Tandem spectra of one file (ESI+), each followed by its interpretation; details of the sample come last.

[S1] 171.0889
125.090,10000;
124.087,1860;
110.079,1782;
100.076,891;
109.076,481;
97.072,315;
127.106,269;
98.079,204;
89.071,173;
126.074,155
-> By mass alone: 124.087 C6H10N3+, 100.076 C5H10NO+. Formula: undetermined. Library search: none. RT = 1.5 min

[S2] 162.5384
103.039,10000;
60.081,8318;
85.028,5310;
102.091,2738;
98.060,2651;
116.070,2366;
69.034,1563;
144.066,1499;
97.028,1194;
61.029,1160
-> Formula: undetermined. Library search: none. RT = 1.8 min

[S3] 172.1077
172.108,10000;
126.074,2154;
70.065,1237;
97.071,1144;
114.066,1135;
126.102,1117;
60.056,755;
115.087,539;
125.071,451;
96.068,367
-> The ion is C7H14N3O2+. RT = 2.1 min.
Peaks: 70.065: C4H8N+ | 114.066: C4H8N3O+ (loss of C3H6O) | 115.087: C5H11N2O+ (loss of C2H3NO) | 125.071: C6H9N2O+ (loss of CH5NO) | 126.102: C6H12N3+ (loss of CH2O2) | 172.108: C7H14N3O2+ (precursor)

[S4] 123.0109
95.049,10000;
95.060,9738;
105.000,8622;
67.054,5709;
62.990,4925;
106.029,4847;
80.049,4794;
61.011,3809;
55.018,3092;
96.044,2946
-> Ion C3H7O3S+, likely [M+H]+ of C3H6O3S; structure open. RT = 2.3 min

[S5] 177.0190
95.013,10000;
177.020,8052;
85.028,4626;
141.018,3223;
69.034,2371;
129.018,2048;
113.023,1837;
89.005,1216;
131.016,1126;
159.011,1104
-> Ion formula probably C4H10NaO4S+. This ion alone may not settle the call. RT = 2.4 min

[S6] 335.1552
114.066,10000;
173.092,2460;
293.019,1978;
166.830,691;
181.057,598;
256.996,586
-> By mass alone: 173.092 C7H13N2O3+, 114.066 C4H8N3O+. Formula candidates: C12H23N4O7+ 0.21. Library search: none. RT = 1.9 min

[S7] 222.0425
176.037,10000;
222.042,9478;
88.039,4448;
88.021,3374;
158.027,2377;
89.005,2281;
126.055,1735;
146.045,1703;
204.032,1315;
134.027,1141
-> Tentatively 1-oxo-1,4-thiazepane-3,5-dicarboxylic acid, O=C(O)C1CCS(=O)CC(C(=O)O)N1 (C7H11NO5S, [M+H]+). Class: Carboxylic acids and derivatives. RT = 1.6 min.
Possible structures for C7H11NO5S [M+H]+ (probability): 1-oxo-1,4-thiazepane-3,5-dicarboxylic acid, O=C(O)C1CCS(=O)CC(C(=O)O)N1, p=0.65 | other, p=0.35
Peaks: 88.021: C3H6NS+ | 88.039: C3H6NO2+ | 89.005: C3H5OS+ | 126.055: C6H8NO2+ (loss of CH4O3S) | 134.027: C4H8NO2S+ (loss of C3H4O3) | 146.045: C5H8NO4+ (loss of C2H4OS) | 158.027: C6H8NO2S+ (loss of CH2O2 + H2O) | 176.037: C6H10NO3S+ (loss of CH2O2) | 204.032: C7H10NO4S+ (loss of H2O) | 222.042: C7H12NO5S+ (precursor)

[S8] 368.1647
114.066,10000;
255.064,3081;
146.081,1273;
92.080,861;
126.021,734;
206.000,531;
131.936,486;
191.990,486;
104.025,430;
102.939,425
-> By mass alone: 146.081 C6H12NO3+, 114.066 C4H8N3O+. Formula: undetermined. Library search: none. RT = 1.7 min

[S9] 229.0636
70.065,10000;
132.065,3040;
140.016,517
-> Ion C9H13N2O3S+, likely [M+H]+ of C9H12N2O3S; structure open. RT = 2.4 min.
Peaks: 70.065: C4H8N+ | 132.065: C5H10NO3+ (loss of C4H3NS) | 140.016: C6H6NOS+ (loss of C3H7NO2)

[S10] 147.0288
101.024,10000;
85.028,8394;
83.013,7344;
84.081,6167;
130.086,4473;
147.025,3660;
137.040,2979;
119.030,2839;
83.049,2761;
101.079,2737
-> Mass differences fit CH2O2 to 101.024, CH2O2 + H2O to 83.013. By mass alone: 85.028 C4H5O2+, 83.013 C4H3O2+. Formula: undetermined. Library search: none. RT = 2.3 min

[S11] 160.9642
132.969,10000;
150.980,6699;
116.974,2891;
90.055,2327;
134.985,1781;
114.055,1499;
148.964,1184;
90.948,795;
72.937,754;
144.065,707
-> Likely inorganic or metal-containing ion. RT = 2.1 min

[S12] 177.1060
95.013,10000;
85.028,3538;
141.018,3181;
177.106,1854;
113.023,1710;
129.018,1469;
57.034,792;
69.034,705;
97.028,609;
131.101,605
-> By mass alone: 57.034 C3H5O+. Formula: undetermined. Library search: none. RT = 2.5 min

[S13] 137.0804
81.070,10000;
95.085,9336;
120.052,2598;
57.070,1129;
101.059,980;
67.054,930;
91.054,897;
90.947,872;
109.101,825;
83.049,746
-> By mass alone: 57.070 C4H9+. Formula: undetermined. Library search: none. RT = 2.2 min

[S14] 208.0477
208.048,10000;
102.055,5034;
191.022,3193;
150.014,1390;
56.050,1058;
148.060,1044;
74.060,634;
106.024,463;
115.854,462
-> Tentatively 3-methylhistidine, Cn1cncc1CC(N)C(=O)O (C7H11N3O2, [M+K]+). Class: Carboxylic acids and derivatives. This ion alone may not settle the call. RT = 1.5 min.
Peaks: 56.050: C3H6N+ | 74.060: C3H8NO+ | 102.055: C4H8NO2+ | 191.022: C7H8KN2O2+ (loss of NH3) | 208.048: C7H11KN3O2+ (precursor)

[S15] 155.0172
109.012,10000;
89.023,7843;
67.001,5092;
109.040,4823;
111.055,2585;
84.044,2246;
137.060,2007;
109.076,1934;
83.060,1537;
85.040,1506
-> Mass differences fit CH2O2 to 109.012. By mass alone: 89.023 C3H5O3+, 84.044 C4H6NO+. Often a marker: 84.044 (glutamate or glutamine fragment); isomers are possible. Formula: undetermined. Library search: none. RT = 2.0 min

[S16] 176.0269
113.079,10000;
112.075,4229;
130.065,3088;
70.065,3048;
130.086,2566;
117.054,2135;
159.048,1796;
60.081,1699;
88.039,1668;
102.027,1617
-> Mass differences fit C2H2O3 to 102.027. Formula: undetermined. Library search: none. RT = 2.3 min

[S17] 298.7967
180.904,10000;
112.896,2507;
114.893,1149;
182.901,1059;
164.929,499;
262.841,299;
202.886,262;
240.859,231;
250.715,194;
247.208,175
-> Likely inorganic or metal-containing ion. RT = 1.5 min

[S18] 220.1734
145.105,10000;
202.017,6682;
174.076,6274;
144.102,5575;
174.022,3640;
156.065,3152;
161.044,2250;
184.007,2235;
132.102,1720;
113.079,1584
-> Ion formula probably C10H23N2O3+. The selected precursor is its M+1 isotope peak. RT = 2.1 min

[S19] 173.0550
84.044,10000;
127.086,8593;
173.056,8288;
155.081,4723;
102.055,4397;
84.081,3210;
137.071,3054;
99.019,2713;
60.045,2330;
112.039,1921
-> Ion C6H9N2O4+, likely [M+H]+ of C6H8N2O4; structure open. RT = 1.9 min.
Peaks: 60.045: C2H6NO+ | 84.044: C4H6NO+ (loss of C2H3NO3) | 99.019: C3H3N2O2+ (loss of C3H6O2) | 102.055: C4H8NO2+ (loss of C2HNO2) | 112.039: C5H6NO2+ (loss of CH3NO2) | 173.056: C6H9N2O4+ (precursor)

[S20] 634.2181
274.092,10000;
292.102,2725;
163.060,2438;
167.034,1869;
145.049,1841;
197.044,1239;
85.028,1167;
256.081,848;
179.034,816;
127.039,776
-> Ion C23H40NO19+, likely [M+H]+ of C23H39NO19; structure open. RT = 1.9 min.
Possible structures for C23H39NO19 [M+H]+ (probability): Glycan 3'-Sialyllactose, CC(=O)NC1C(O)CC(OC2C(O)C(CO)OC(OC3C(CO)OC(O)C(O)C3O)C2O)(C(=O)O)OC1C(O)C(O)CO, p=0.30 | Glycan 6'-Sialyllactose, CC(=O)NC1C(O)CC(OCC2OC(OC3C(CO)OC(O)C(O)C3O)C(O)C(O)C2O)(C(=O)O)OC1C(O)C(O)CO, p=0.15 | 3'-Sialyllactose, CC(=O)NC1C(O)CC(OC2C(O)C(CO)OC(OC(C(O)CO)C(O)C(O)C=O)C2O)(C(=O)O)OC1C(O)C(O)CO, p=0.09 | CC(=O)NC1C(O)CC(OCC2OC(OC(C(O)CO)C(O)C(O)C=O)C(O)C(O)C2O)(C(=O)O)OC1C(O)C(O)CO, p=0.06 | CC(=O)NC1C(O)CC(OC2C(O)C(CO)OC(OC3C(O)C(O)OC(CO)C3O)C2O)(C(=O)O)OC1C(O)C(O)CO, p=0.04 | other, p=0.36
Peaks: 85.028: C4H5O2+ | 127.039: C6H7O3+ | 145.049: C6H9O4+ | 163.060: C6H11O5+ | 167.034: C8H7O4+ | 179.034: C9H7O4+ | 197.044: C9H9O5+ | 256.081: C11H14NO6+ | 274.092: C11H16NO7+ | 292.102: C11H18NO8+

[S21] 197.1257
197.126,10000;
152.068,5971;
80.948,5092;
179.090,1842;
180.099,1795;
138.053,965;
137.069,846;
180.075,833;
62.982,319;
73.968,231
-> Ion C8H18N2NaO2+, likely [M+Na]+ of C8H18N2O2; structure open. Class: Carboxylic acids and derivatives. This ion alone may not settle the call. RT = 1.5 min.
Peaks: 137.069: C5H10N2NaO+ (loss of C3H8O) | 138.053: C5H9NNaO2+ (loss of C3H9N) | 152.068: C6H11NNaO2+ (loss of C2H7N) | 180.099: C8H15NNaO2+ (loss of NH3) | 197.126: C8H18N2NaO2+ (precursor)

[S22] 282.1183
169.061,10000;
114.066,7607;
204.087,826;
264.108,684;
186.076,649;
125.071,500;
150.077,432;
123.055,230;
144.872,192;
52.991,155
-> The ion is C10H20NO8+. A better scan would help confirm this. Much of the strong signal is not assigned to this ion. RT = 2.3 min

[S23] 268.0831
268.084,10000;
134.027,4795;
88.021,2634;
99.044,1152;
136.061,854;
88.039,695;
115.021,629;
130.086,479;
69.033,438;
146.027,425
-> Ion formula probably C9H18NO6S+. RT = 1.8 min.
Possible structures for C9H17NO6S [M+H]+ (probability): S-Ribosyl-homocysteine, NC(CCSCC1OC(O)C(O)C1O)C(=O)O, p=0.21 | NC(CCSCC(O)C(O)C(=O)CO)C(=O)O, p=0.07 | other, p=0.72
Peaks: 69.033: C4H5O+ | 88.021: C3H6NS+ | 88.039: C3H6NO2+ | 99.044: C5H7O2+ | 115.021: C5H7OS+ | 130.086: C6H12NO2+ | 134.027: C4H8NO2S+ | 136.061: C4H10NO4+ | 146.027: C5H8NO2S+ | 268.084: C9H18NO6S+ (precursor)

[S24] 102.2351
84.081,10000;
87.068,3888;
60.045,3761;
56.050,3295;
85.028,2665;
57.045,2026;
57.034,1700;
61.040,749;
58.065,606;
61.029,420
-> Formula: undetermined. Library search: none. RT = 1.8 min

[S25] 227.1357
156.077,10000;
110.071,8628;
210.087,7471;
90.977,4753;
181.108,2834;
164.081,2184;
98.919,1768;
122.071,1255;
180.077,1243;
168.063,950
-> By mass alone: 156.077 C6H10N3O2+. Formula: undetermined. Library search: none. RT = 1.5 min

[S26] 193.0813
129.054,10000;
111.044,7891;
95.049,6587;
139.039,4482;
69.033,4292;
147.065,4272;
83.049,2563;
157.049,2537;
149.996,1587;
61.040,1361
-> Ion formula probably C6H13N2O5+. A better scan would help confirm this. RT = 1.9 min

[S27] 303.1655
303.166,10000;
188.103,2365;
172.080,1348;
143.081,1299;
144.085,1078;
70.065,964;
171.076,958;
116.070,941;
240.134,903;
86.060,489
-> Ion C12H23N4O5+, likely [M+H]+ of C12H22N4O5; structure open. Class: Carboxylic acids and derivatives. RT = 1.9 min.
Possible structures for C12H22N4O5 [M+H]+ (probability): NC(CCCN=C1NC(=O)C(CCC(O)CO)N1)C(=O)O (in silico), p=0.09 | NC(CCCN=C1NC(=O)C(CC(O)CCO)N1)C(=O)O (in silico), p=0.04 | other, p=0.87
Peaks: 70.065: C4H8N+ | 86.060: C4H8NO+ | 116.070: C5H10NO2+ | 143.081: C6H11N2O2+ | 171.076: C7H11N2O3+ | 188.103: C7H14N3O3+ | 240.134: C11H18N3O3+ (loss of CH5NO2) | 303.166: C12H23N4O5+ (precursor)

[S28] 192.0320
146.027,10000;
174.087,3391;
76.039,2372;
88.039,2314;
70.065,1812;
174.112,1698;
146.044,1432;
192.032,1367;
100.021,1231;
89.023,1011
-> Ion C6H10NO4S+, likely [M+H]+ of C6H9NO4S; structure open. Class: Carboxylic acids and derivatives. RT = 2.3 min.
Possible structures for C6H9NO4S [M+H]+ (probability): 2-methyl-1,3-thiazolidine-2,4-dicarboxylic acid, CC1(C(=O)O)NC(C(=O)O)CS1, p=0.19 | 2-(carboxymethyl)-1,3-thiazolidine-4-carboxylic acid, O=C(O)CC1NC(C(=O)O)CS1, p=0.12 | thiomorpholine-3,5-dicarboxylic acid, O=C(O)C1CSCC(C(=O)O)N1, p=0.05 | other, p=0.64
Peaks: 70.065: C4H8N+ | 76.039: C2H6NO2+ | 88.039: C3H6NO2+ | 89.023: C3H5O3+ | 100.021: C4H6NS+ (loss of C2H4O4) | 146.027: C5H8NO2S+ (loss of CH2O2) | 146.044: C5H8NO4+ (loss of CH2S) | 192.032: C6H10NO4S+ (precursor)

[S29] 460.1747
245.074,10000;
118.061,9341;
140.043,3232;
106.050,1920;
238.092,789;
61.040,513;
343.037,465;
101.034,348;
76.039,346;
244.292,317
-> By mass alone: 106.050 C3H8NO3+. Formula candidates: C19H30N3O8S+ 0.15. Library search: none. RT = 1.7 min

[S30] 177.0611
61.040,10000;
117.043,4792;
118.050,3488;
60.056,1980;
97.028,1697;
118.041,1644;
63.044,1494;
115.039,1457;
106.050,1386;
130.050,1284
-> Tentatively Allantoic acid, NC(=O)NC(NC(N)=O)C(=O)O (C4H8N4O4, [M+H]+). RT = 1.6 min

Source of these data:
Organism: Homo sapiens
Sample: treatment: nonsmokers; material: urine; method: LC-MS/MS positive, data-dependent MS2 setting IE2
Data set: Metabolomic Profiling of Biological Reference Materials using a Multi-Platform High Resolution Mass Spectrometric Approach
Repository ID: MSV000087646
